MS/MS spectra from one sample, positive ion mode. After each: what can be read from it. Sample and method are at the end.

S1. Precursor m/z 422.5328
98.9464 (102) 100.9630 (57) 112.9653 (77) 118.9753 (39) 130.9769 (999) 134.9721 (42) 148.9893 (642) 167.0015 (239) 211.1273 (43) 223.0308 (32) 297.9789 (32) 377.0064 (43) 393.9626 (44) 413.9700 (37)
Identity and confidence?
Likely inorganic or metal-containing ion. Confidence 0.80. Elutes at 3.8 min.

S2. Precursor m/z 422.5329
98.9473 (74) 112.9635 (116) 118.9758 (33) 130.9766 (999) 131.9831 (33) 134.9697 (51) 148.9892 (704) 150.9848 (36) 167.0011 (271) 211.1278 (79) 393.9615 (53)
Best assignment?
Likely inorganic or metal-containing ion. Confidence 0.80. Elutes at 4.3 min.

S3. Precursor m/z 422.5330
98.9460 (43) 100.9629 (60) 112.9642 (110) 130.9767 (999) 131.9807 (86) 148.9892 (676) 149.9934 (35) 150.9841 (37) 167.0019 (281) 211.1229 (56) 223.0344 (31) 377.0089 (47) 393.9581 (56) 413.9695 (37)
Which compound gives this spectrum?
Likely inorganic or metal-containing ion. Confidence 0.80. Elutes at 4.3 min.

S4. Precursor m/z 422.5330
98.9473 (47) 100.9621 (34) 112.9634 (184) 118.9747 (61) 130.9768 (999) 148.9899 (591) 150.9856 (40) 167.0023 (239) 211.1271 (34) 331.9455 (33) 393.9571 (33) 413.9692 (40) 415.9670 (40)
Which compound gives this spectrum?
Likely inorganic or metal-containing ion. Confidence 0.80. Elutes at 4.4 min.

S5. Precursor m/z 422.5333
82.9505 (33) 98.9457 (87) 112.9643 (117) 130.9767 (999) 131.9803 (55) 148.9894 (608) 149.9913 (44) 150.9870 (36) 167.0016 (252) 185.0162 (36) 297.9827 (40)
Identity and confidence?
Likely inorganic or metal-containing ion. Confidence 0.80. Elutes at 4.4 min.

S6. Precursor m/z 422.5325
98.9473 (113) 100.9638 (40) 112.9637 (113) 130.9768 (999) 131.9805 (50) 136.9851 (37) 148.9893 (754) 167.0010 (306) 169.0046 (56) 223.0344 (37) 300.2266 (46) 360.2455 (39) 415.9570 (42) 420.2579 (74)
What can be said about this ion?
Likely inorganic or metal-containing ion. Confidence 0.80. Elutes at 5.0 min.

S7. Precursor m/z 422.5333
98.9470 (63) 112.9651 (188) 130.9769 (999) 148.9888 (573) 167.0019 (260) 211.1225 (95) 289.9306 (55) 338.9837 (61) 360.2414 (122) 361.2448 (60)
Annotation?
Likely inorganic or metal-containing ion. Confidence 0.80. Elutes at 5.1 min.

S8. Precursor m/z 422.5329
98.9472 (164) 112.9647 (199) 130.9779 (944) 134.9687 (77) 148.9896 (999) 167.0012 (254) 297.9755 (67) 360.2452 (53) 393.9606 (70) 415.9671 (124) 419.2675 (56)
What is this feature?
Likely inorganic or metal-containing ion. Confidence 0.80. Elutes at 5.1 min.

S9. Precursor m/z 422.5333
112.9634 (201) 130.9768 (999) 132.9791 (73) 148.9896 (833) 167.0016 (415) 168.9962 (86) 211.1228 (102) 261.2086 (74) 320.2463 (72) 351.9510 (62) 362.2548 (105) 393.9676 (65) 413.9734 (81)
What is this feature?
Likely inorganic or metal-containing ion. Confidence 0.80. Elutes at 5.1 min.

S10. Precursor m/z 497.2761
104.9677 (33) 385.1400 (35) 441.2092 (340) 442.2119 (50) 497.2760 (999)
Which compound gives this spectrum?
Best ion formula, uncertain: C26H34N8NaO+. This scan alone may not settle the call. Elutes at 5.6 min.

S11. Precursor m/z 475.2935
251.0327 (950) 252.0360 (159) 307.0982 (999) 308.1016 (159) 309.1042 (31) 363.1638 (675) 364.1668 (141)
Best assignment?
Best ion formula, uncertain: C26H35N8O+. This ion alone may not settle the call. Some main peaks are unassigned, so the spectrum may be mixed. Elutes at 5.6 min.

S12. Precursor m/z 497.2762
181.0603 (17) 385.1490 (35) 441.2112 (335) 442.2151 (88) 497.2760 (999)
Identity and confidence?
Best ion formula, uncertain: C26H34N8NaO+. This scan alone may not settle the call. Confidence 0.78. Elutes at 5.6 min.
Annotated peaks: 385.1490 C18H18N8NaO+ | 441.2112 C22H26N8NaO+ (loss of C4H8) | 497.2760 C26H34N8NaO+ (precursor)

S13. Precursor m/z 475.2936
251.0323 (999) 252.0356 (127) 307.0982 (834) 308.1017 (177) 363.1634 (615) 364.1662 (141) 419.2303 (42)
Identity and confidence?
Best ion formula, uncertain: C26H35N8O+. This ion alone may not settle the call. Some main peaks are unassigned, so the spectrum may be mixed. Elutes at 5.6 min.

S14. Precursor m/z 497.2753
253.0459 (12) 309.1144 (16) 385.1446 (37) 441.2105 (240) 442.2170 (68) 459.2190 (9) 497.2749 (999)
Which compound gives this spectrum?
Best ion formula, uncertain: C26H34N8NaO+. This scan alone may not settle the call. Elutes at 5.6 min.

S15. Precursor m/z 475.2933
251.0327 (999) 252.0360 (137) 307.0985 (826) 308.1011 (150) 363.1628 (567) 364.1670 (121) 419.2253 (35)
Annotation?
Best ion formula, uncertain: C26H35N8O+. This ion alone may not settle the call. Some main peaks are unassigned, so the spectrum may be mixed. Elutes at 5.7 min.

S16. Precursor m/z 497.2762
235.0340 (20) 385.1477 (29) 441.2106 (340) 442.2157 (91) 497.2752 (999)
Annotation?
Best ion formula, uncertain: C26H34N8NaO+. This scan alone may not settle the call. Elutes at 5.7 min.

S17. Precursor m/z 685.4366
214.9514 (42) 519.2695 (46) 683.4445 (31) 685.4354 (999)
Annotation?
Best ion formula, uncertain: C42H63NaO4P+. This scan alone may not settle the call. Elutes at 6.4 min.

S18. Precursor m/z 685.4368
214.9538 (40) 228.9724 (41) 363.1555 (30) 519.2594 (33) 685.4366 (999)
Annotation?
Best ion formula, uncertain: C42H63NaO4P+. This scan alone may not settle the call. Elutes at 6.5 min.

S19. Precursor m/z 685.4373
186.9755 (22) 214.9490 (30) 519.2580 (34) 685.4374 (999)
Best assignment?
Best ion formula, uncertain: C42H63NaO4P+. This scan alone may not settle the call. Elutes at 6.5 min.

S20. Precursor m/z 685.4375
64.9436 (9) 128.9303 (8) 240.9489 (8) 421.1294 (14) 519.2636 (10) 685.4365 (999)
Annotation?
Best ion formula, uncertain: C42H63NaO4P+. This ion alone may not settle the call. Elutes at 6.8 min.

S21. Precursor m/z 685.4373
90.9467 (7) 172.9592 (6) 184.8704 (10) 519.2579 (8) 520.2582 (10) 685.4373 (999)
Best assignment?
Ion formula C42H63NaO4P+; adduct and structure open. This ion alone may not settle the call. Elutes at 7.1 min.

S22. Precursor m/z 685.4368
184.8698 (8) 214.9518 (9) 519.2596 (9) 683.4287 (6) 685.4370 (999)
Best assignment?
Best ion formula, uncertain: C37H67O7P2+. This scan alone may not settle the call. Elutes at 7.2 min.

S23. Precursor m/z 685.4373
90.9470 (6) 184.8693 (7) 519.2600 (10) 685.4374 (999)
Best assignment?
Ion formula C42H63NaO4P+; adduct and structure open. This ion alone may not settle the call. Elutes at 7.2 min.

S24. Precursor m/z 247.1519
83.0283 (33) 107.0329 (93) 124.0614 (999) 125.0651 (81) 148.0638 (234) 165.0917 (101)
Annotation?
Unknown. Elutes at 7.3 min.

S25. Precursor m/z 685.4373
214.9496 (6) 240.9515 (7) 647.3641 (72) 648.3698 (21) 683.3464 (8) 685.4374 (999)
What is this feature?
Best ion formula, uncertain: C42H63NaO4P+. This ion alone may not settle the call. Elutes at 7.8 min.

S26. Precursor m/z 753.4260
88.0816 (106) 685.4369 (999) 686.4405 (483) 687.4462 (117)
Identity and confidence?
Ranked ion formulas (unconfirmed): C40H67O9P2+, score 0.11. Elutes at 8.3 min.

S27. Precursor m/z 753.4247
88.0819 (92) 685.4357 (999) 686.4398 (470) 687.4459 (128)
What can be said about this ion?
Ranked ion formulas (unconfirmed): C40H67O9P2+, score 0.11. Elutes at 8.4 min.

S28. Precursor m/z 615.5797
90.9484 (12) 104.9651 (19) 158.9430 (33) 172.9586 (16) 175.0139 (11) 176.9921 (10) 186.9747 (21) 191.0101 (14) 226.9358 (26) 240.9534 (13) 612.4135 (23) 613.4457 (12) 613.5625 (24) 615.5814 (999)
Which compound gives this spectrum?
Likely inorganic or metal-containing ion. Confidence 0.65. Elutes at 8.9 min.

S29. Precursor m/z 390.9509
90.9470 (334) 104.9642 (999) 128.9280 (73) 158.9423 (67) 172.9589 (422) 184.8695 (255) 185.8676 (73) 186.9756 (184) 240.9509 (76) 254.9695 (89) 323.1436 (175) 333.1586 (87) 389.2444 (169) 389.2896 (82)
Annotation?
Likely inorganic or metal-containing ion. Confidence 0.80. Elutes at 9.1 min.

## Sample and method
Study organism: Skin microbe isolates
MS platform: impact HD
Preparation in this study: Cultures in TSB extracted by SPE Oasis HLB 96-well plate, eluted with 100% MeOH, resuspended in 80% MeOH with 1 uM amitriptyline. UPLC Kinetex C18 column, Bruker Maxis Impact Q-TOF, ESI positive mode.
Setting: human skin isolate
Extract: SPE HLB, 100% MeOH elution
Material: culture extract of skin isolate
Medium: TSB
Study: Human Skin Microbiome Isolates
MassIVE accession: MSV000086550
